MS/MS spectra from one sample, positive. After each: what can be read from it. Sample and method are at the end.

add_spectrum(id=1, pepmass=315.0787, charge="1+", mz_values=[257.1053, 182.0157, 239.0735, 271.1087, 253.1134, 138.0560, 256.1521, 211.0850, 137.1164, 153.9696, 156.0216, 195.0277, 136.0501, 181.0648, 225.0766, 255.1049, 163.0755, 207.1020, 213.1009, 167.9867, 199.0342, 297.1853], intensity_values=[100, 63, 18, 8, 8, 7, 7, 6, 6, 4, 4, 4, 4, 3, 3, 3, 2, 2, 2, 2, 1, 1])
Best ion formula, uncertain: C10H16N2NaO8+. This scan alone may not settle the call. Some main peaks are unassigned, so the spectrum may be mixed. Elutes at 176 s.

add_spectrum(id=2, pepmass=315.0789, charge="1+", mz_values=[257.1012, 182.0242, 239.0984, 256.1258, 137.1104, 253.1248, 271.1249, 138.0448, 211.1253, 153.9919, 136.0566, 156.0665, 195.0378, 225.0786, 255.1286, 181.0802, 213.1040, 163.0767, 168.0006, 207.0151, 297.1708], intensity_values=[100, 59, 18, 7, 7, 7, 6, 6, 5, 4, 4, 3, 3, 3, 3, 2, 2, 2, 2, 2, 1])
Best ion formula, uncertain: C10H16N2NaO8+. This scan alone may not settle the call. Some main peaks are unassigned, so the spectrum may be mixed. Elutes at 177 s.

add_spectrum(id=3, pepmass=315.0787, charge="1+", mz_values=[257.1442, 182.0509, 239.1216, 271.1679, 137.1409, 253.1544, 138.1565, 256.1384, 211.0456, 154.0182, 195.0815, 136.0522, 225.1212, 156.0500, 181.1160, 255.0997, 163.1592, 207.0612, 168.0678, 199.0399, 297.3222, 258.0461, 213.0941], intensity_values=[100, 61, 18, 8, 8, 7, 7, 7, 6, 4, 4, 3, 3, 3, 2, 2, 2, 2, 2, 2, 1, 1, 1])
Best ion formula, uncertain: C10H16N2NaO8+. This scan alone may not settle the call. Some main peaks are unassigned, so the spectrum may be mixed. Elutes at 178 s.

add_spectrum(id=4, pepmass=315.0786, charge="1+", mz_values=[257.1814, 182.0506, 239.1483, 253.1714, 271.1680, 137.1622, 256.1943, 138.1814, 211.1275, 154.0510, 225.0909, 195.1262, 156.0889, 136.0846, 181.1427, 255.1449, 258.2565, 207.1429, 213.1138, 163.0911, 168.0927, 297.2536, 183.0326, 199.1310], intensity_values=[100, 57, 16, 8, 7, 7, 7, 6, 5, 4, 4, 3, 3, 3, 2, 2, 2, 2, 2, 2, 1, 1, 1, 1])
Best ion formula, uncertain: C10H16N2NaO8+. This scan alone may not settle the call. Some main peaks are unassigned, so the spectrum may be mixed. Elutes at 179 s.

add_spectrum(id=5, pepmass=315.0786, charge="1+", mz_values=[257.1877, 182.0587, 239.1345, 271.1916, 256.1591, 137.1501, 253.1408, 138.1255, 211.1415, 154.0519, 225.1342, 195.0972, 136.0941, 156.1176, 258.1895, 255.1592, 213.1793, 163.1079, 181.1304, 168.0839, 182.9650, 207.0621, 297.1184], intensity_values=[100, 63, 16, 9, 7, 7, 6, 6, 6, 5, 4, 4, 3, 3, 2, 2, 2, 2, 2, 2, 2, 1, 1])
Best ion formula, uncertain: C10H16N2NaO8+. This scan alone may not settle the call. Some main peaks are unassigned, so the spectrum may be mixed. Elutes at 180 s.

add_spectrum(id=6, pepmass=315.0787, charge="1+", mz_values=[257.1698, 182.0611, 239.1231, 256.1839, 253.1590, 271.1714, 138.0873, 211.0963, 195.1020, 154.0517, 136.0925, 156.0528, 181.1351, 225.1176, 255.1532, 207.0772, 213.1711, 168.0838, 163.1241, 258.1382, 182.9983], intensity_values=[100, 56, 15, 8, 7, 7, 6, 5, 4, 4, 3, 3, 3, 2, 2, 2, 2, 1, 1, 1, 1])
Best ion formula, uncertain: C10H16N2NaO8+. This scan alone may not settle the call. Some main peaks are unassigned, so the spectrum may be mixed. Elutes at 181 s.

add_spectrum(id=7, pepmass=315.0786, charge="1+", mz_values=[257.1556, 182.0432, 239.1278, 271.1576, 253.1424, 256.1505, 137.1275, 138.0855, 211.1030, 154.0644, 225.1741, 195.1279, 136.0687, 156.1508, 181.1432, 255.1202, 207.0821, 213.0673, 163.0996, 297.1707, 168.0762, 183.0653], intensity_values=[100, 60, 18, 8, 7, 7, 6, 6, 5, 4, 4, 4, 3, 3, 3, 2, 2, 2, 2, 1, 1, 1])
Best ion formula, uncertain: C10H16N2NaO8+. This scan alone may not settle the call. Some main peaks are unassigned, so the spectrum may be mixed. Elutes at 182 s.

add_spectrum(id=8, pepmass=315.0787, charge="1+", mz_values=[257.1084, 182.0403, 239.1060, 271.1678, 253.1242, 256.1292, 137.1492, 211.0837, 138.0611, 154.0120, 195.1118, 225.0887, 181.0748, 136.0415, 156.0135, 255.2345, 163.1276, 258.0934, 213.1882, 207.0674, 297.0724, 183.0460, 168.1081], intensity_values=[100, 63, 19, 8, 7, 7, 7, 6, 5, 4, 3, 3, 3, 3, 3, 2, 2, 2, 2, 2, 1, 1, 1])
Best ion formula, uncertain: C10H16N2NaO8+. This scan alone may not settle the call. Some main peaks are unassigned, so the spectrum may be mixed. Elutes at 183 s.

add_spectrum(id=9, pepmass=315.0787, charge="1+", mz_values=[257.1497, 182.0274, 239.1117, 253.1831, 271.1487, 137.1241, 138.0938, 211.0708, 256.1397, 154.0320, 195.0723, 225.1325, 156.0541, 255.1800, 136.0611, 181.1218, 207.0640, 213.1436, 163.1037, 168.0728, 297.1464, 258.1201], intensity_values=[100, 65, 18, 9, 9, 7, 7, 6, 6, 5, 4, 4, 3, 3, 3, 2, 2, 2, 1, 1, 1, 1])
Best ion formula, uncertain: C10H16N2NaO8+. This scan alone may not settle the call. Some main peaks are unassigned, so the spectrum may be mixed. Elutes at 183 s.

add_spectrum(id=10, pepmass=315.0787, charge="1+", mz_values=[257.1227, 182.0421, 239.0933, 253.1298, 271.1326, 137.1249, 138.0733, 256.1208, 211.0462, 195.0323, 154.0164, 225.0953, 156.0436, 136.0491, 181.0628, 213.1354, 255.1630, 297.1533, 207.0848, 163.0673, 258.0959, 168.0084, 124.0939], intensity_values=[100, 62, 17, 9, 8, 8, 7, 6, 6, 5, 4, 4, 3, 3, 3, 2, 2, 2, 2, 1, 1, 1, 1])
Best ion formula, uncertain: C10H16N2NaO8+. This scan alone may not settle the call. Some main peaks are unassigned, so the spectrum may be mixed. Elutes at 184 s.

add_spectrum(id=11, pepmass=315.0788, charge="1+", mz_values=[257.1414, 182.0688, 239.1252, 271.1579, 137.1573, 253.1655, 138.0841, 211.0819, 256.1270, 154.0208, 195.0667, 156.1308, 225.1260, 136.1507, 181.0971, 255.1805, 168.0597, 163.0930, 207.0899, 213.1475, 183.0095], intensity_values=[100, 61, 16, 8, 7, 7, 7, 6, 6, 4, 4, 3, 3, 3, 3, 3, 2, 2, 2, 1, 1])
Best ion formula, uncertain: C10H16N2NaO8+. This scan alone may not settle the call. Some main peaks are unassigned, so the spectrum may be mixed. Elutes at 185 s.

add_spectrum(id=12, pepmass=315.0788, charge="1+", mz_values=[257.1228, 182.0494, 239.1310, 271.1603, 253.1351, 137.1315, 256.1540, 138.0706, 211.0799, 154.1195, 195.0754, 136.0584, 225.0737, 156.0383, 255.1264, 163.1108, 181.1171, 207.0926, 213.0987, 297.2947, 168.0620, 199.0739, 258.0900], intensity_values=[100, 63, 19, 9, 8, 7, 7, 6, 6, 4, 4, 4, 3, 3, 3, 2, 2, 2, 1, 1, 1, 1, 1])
Best ion formula, uncertain: C10H16N2NaO8+. Some main peaks are unassigned, so the spectrum may be mixed. Elutes at 186 s.

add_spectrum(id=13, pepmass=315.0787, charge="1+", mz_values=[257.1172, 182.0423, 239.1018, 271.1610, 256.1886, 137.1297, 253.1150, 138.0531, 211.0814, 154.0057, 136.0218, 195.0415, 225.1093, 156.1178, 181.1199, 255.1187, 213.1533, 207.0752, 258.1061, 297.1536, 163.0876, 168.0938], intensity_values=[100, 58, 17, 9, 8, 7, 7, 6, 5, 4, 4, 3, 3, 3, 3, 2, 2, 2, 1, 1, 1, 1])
Best ion formula, uncertain: C10H16N2NaO8+. This scan alone may not settle the call. Some main peaks are unassigned, so the spectrum may be mixed. Elutes at 187 s.

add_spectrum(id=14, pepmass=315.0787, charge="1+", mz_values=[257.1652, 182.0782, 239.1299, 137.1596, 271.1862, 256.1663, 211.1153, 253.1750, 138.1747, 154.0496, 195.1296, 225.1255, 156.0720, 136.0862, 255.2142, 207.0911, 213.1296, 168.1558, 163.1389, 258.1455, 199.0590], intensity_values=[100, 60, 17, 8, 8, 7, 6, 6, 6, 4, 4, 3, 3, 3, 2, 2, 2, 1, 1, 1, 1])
Best ion formula, uncertain: C10H16N2NaO8+. This scan alone may not settle the call. Some main peaks are unassigned, so the spectrum may be mixed. Elutes at 188 s.

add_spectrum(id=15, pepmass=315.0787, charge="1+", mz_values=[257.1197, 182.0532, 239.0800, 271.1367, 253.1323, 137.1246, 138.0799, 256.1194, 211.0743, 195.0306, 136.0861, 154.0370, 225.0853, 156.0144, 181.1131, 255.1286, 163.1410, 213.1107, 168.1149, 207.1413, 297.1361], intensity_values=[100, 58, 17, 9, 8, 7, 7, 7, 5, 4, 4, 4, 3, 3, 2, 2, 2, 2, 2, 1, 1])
Best ion formula, uncertain: C10H16N2NaO8+. This scan alone may not settle the call. Some main peaks are unassigned, so the spectrum may be mixed. Elutes at 189 s.

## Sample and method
Sample origin: Homo sapiens
Mass spectrometer: LTQ Orbitrap Velos (Thermo Scientific)
Material: maternal plasma
Dataset: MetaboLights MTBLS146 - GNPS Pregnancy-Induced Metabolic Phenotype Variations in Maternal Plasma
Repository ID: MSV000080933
